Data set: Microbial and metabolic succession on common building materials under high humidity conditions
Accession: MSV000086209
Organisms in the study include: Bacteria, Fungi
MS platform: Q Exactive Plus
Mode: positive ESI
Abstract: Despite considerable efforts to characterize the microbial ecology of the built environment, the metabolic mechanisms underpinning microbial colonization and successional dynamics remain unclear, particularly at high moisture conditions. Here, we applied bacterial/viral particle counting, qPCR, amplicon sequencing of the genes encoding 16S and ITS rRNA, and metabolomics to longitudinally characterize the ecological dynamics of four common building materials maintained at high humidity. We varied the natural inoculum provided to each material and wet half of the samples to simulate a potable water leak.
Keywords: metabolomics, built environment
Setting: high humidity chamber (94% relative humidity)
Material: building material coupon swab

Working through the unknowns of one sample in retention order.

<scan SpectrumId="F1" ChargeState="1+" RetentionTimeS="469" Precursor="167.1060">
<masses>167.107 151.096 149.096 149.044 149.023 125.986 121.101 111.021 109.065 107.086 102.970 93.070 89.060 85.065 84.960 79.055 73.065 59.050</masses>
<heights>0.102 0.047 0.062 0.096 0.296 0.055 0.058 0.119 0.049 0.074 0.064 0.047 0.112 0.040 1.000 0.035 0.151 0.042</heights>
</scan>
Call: Likely formula C10H14O2 ([M+H]+, ion C10H15O2+). Much of the strong signal is not assigned to this ion.

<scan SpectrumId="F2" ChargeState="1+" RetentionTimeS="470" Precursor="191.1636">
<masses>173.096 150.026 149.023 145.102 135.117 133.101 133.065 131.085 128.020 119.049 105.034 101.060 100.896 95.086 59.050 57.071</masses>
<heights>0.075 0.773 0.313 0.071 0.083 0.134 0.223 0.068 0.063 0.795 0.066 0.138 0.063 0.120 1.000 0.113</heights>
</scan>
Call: Ion formula probably C10H23O3+. Much of the strong signal is not assigned to this ion.

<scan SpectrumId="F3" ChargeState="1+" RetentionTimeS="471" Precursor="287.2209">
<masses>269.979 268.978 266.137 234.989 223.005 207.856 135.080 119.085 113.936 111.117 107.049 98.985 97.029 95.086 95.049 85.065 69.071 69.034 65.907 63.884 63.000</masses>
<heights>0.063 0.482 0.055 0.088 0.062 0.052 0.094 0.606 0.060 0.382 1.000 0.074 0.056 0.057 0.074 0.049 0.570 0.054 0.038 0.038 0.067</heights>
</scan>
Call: [M+H]+ of C16H30O4, probably 2,2,4-Trimethyl-1,3-pentadienol diisobutyrate, CC(C)C(=O)OCC(C)(C)C(OC(=O)C(C)C)C(C)C. Likely class: Carboxylic acids and derivatives. A better scan would help confirm this.
Possible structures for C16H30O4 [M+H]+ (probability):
2,2,4-Trimethyl-1,3-pentadienol diisobutyrate, CC(C)C(=O)OCC(C)(C)C(OC(=O)C(C)C)C(C)C, p=88%
something else, p=12%
Peak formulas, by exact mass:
m/z 135.080 C9H11O+
m/z 119.085 C9H11+
m/z 111.117 C8H15+
m/z 107.049 C7H7O+
m/z 97.029 C5H5O2+
m/z 95.086 C7H11+
m/z 95.049 C6H7O+
m/z 85.065 C5H9O+
m/z 69.071 C5H9+
m/z 69.034 C4H5O+

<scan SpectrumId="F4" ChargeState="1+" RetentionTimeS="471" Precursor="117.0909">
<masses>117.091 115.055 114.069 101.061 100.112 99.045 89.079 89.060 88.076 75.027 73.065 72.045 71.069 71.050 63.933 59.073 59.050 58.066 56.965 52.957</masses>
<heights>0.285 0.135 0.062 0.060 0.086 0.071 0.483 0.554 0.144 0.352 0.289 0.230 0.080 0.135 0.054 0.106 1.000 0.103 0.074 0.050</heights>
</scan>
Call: Ion formula probably C6H13O2+. Possibly formed in the source.
Peak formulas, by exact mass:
m/z 117.091 precursor
m/z 101.061 C5H9O2+ (loss of CH4)
m/z 89.060 C4H9O2+ (loss of C2H4)
m/z 73.065 C4H9O+ (loss of C2H4O)
m/z 71.050 C4H7O+ (loss of C2H6O)
m/z 59.050 C3H7O+ (loss of C3H6O)

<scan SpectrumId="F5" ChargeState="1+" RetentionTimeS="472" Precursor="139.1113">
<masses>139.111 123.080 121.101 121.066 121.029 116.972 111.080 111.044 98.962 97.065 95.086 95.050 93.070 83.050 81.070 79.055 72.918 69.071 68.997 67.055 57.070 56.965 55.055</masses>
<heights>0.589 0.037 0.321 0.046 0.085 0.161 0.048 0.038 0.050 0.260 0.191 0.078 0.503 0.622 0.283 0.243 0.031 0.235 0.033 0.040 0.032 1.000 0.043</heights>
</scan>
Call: The ion is C9H15O+.
Peak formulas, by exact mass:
m/z 139.111 precursor
m/z 121.101 C9H13+ (loss of H2O)
m/z 111.080 C7H11O+ (loss of C2H4)
m/z 97.065 C6H9O+ (loss of C3H6)
m/z 95.086 C7H11+ (loss of C2H4O)
m/z 95.050 C6H7O+ (loss of C3H8)
m/z 93.070 C7H9+ (loss of C2H6O)
m/z 83.050 C5H7O+ (loss of C4H8)
m/z 81.070 C6H9+ (loss of C3H6O)
m/z 79.055 C6H7+ (loss of C3H8O)
m/z 69.071 C5H9+ (loss of C4H6O)
m/z 55.055 C4H7+ (loss of C5H8O)

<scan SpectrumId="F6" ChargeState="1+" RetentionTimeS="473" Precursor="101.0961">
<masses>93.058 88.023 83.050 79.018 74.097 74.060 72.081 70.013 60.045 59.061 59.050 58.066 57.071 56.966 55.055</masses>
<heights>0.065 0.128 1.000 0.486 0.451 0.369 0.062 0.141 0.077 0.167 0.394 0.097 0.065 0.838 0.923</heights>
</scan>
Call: Ion formula probably C6H13O+. A better scan would help confirm this. Much of the strong signal is not assigned to this ion.

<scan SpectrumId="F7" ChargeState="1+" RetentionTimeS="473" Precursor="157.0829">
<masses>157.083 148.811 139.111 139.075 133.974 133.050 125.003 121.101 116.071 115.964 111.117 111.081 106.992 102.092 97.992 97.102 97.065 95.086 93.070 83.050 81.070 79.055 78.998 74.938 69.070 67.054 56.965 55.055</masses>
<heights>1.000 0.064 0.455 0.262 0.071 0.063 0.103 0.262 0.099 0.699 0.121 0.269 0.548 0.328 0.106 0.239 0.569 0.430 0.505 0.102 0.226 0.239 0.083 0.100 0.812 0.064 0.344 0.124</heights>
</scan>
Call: Ion formula probably C6H14NaO3+. A better scan would help confirm this. Much of the strong signal is not assigned to this ion.

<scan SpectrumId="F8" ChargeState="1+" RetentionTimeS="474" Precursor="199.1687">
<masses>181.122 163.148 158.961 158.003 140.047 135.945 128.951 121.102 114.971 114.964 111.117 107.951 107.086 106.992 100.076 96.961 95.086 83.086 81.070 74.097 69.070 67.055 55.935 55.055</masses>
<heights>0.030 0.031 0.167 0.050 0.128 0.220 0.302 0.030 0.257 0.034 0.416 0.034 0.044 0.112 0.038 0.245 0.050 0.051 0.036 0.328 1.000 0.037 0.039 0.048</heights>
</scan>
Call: Likely formula C12H22O2 ([M+H]+, ion C12H23O2+). Much of the strong signal is not assigned to this ion.
